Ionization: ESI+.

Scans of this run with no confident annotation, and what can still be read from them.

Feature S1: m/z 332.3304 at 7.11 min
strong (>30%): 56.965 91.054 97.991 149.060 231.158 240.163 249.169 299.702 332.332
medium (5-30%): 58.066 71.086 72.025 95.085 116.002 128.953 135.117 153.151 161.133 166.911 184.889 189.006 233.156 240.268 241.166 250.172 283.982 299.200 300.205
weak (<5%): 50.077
Composition C23H42N+; not identified further. Much of the strong signal is not assigned to this ion.

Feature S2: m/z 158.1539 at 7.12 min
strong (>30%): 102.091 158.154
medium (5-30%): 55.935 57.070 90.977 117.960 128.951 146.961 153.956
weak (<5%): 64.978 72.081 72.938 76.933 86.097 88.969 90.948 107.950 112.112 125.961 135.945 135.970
Ion C9H20NO+, likely [M+H]+ of C9H19NO; structure open.

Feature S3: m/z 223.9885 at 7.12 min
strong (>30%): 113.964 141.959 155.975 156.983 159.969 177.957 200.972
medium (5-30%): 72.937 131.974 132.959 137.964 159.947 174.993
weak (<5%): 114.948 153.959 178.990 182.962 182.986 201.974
Reads as inorganic or metal-containing ion.
